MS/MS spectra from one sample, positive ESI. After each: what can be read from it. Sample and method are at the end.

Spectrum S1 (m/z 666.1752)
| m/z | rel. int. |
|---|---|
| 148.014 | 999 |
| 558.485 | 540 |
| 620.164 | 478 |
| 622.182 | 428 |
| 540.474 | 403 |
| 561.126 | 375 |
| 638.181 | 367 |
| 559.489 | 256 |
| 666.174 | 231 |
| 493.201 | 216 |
Neutral losses: CO to 638.181. Elutes at 2273 s.

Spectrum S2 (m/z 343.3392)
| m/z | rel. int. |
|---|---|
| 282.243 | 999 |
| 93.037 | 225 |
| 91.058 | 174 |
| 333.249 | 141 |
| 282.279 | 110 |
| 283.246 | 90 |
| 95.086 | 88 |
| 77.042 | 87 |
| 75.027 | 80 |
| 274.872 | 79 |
Fragments with one fitting formula: 95.086 C7H11+. Elutes at 2268 s.

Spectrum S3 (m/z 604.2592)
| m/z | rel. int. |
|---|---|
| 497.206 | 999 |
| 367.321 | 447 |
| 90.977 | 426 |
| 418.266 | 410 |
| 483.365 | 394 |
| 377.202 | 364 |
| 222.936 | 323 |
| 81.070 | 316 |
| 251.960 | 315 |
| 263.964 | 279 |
Fragments with one fitting formula: 81.070 C6H9+. Elutes at 2438 s.

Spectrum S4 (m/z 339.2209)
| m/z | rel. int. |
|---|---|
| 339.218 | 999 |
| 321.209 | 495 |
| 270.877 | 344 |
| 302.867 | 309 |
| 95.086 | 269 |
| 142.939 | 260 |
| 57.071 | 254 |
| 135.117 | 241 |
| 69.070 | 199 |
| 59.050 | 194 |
Fragments with one fitting formula: 135.117 C10H15+, 95.086 C7H11+, 69.070 C5H9+, 59.050 C3H7O+. Elutes at 2131 s.

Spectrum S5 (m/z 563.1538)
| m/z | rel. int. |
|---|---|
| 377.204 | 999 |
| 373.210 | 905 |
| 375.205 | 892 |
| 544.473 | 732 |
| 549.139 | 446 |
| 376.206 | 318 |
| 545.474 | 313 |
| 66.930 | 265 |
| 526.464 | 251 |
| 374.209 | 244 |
No confident match or formula. Elutes at 2432 s.

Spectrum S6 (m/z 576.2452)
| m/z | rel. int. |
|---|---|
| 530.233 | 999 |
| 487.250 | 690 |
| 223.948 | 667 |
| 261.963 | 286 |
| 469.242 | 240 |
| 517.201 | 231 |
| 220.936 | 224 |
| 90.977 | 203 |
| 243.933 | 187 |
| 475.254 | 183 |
Unknown. Elutes at 2328 s.

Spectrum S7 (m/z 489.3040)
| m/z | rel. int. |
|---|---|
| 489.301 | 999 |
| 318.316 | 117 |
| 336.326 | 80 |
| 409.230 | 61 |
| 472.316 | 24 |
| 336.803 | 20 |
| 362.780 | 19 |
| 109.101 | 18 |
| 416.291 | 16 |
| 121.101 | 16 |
Fragments with one fitting formula: 121.101 C9H13+, 109.101 C8H13+. Elutes at 2106 s.

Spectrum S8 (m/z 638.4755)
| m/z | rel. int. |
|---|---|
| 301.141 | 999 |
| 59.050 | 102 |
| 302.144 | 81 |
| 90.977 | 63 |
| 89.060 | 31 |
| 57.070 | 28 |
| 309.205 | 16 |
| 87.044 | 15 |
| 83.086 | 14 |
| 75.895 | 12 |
Formula candidates: C33H69NO8P+, score 0.60. If right, neutral C33H68NO8P, [M+H]+. If C33H69NO8P+: fragment formulas: 301.141 C11H26O7P+, 59.050 C3H7O+. Elutes at 2373 s.

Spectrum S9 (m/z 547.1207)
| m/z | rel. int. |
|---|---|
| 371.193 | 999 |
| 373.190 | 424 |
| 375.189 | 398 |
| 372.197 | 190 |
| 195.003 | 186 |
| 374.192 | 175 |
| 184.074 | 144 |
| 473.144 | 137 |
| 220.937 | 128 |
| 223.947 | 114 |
No confident match or formula. Elutes at 2212 s.

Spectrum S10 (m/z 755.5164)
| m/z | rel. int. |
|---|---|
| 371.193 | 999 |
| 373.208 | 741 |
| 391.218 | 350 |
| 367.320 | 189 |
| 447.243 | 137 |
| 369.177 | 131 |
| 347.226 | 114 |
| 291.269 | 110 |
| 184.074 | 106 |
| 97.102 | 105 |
Fragments with one fitting formula: 97.102 C7H13+. Elutes at 2205 s.

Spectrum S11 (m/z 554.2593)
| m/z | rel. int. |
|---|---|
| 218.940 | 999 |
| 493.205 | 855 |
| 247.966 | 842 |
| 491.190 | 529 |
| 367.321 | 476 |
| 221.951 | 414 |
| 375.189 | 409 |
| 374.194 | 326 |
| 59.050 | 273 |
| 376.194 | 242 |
Unassigned. Elutes at 2222 s.

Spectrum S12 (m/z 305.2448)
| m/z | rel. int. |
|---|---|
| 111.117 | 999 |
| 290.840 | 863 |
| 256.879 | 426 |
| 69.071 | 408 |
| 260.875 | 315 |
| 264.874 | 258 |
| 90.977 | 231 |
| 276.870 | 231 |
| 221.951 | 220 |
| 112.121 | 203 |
Fragments with one fitting formula: 111.117 C8H15+, 69.071 C5H9+. Elutes at 2451 s.

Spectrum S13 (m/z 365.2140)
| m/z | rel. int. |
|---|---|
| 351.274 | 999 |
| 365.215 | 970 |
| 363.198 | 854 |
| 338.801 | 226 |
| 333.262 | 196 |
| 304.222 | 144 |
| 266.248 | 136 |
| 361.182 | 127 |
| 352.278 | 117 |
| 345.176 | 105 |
Unknown. Elutes at 2415 s.

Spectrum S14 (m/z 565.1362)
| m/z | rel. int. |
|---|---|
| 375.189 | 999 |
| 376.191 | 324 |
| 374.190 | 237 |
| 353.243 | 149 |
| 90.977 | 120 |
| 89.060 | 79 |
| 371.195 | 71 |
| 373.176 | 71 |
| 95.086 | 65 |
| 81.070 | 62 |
Fragments with one fitting formula: 95.086 C7H11+, 89.060 C4H9O2+, 81.070 C6H9+. Elutes at 2217 s.

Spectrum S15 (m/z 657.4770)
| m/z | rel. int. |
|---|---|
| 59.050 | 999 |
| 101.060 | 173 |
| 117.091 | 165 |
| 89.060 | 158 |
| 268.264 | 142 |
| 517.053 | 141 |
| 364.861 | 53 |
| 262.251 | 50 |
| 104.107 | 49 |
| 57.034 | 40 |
[M+H]+ of C33H68O12, probably PPG (11), CC(O)COC(C)COC(C)COC(C)COC(C)COC(C)COC(C)COC(C)COC(C)COC(C)COC(C)CO. Elutes at 2087 s.
Annotated peaks: 59.050: C3H7O+ | 89.060: C4H9O2+ from *COC(C)CO | 101.060: C5H9O2+ | 117.091: C6H13O2+
Ranked candidates for C33H68O12 [M+H]+: PPG (11), CC(O)COC(C)COC(C)COC(C)COC(C)COC(C)COC(C)COC(C)COC(C)COC(C)COC(C)CO (0.88) | other (0.12)

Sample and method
Species: Bathymodiolus puteoserpentis
Acquired on: Q Exactive
Preparation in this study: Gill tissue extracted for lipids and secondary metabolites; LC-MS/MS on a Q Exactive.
Material: gill tissue
Data set: Bathymodiolus comp
Tags: metabolomics
